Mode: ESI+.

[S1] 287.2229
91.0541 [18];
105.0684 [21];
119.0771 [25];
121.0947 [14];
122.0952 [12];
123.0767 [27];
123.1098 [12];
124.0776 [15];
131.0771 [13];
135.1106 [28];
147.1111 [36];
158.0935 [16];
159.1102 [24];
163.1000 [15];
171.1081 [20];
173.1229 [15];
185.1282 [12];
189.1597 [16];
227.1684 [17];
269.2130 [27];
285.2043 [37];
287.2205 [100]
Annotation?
Neutral losses: H2O to 269.2130. Observed at 11.5 min.

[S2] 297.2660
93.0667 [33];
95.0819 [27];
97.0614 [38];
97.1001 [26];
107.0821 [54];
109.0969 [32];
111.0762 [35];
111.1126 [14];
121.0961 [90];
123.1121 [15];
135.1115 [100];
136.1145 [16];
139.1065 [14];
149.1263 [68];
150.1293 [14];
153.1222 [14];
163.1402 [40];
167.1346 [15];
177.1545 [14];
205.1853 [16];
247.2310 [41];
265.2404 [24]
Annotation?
Neutral losses: CH4O to 265.2404. By mass alone: 97.1001 C7H13+. Observed at 12.0 min.

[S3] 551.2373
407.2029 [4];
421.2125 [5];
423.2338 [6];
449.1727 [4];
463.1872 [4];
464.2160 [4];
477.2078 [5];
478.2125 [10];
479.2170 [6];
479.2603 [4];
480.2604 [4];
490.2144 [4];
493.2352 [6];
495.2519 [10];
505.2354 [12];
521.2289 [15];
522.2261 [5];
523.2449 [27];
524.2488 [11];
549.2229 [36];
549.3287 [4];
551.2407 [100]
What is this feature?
Neutral losses: CO to 523.2449, CH2O to 521.2289, CH2O2 to 505.2354. Formula candidates: C34H35N2O3S+ (score 0.09, explains 87%). Observed at 11.6 min.

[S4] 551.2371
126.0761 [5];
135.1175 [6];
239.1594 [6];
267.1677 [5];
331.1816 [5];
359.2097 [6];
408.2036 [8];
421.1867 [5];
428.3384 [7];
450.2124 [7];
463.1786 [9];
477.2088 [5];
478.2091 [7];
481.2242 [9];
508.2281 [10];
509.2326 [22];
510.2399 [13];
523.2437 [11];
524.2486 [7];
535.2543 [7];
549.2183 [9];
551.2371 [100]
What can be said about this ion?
Neutral losses: CO to 523.2437, HNCO to 508.2281. By mass alone: 135.1175 C10H15+. Observed at 11.5 min.

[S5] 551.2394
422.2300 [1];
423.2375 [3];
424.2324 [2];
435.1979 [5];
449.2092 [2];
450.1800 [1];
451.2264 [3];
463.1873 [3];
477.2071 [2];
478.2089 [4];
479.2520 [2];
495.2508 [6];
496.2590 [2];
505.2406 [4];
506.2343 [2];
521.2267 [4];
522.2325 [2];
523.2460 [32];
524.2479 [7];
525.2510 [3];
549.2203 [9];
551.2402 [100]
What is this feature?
Neutral losses: CO to 523.2460, CH2O to 521.2267. Observed at 11.6 min.

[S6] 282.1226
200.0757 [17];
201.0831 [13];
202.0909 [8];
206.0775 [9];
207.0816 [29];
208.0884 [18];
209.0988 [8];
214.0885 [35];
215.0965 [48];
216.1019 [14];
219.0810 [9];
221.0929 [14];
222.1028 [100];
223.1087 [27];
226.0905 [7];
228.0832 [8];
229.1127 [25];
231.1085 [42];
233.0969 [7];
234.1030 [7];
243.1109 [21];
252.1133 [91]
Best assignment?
Neutral losses: CH2O to 252.1133, C2H4O2 to 222.1028. Formula candidates: C16H16N3O2+ (score 0.66, explains 65%). The first would be C16H15N3O2 as [M+H]+. If C16H16N3O2+: main product ions: 252.1133 C15H14N3O+, 243.1109 C14H15N2O2+, 234.1030 C15H12N3+, 222.1028 C14H12N3+, 214.0885 C13H12NO2+, 207.0816 C15H11O+. Observed at 11.6 min.

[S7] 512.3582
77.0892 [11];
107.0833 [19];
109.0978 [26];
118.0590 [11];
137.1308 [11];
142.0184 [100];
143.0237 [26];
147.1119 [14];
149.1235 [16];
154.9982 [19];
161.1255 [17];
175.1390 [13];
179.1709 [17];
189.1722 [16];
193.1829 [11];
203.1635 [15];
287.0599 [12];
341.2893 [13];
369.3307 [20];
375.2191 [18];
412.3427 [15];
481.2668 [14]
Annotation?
No confident match or formula. Observed at 11.4 min.

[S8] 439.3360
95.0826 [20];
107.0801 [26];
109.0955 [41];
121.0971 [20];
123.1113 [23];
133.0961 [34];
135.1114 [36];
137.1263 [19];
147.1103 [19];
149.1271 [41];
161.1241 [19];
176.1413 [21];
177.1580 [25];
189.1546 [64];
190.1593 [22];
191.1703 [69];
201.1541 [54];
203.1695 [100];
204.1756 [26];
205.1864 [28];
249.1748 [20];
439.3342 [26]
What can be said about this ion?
By mass alone: 149.1271 C6H17N2O2+, 135.1114 C5H15N2O2+, 107.0801 C3H11N2O2+. Observed at 11.5 min.

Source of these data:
Source: Homo sapiens
MS platform: maXis
Study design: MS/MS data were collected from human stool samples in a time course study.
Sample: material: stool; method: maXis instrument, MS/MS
Study: Human Stool Study from Human Stool
Repository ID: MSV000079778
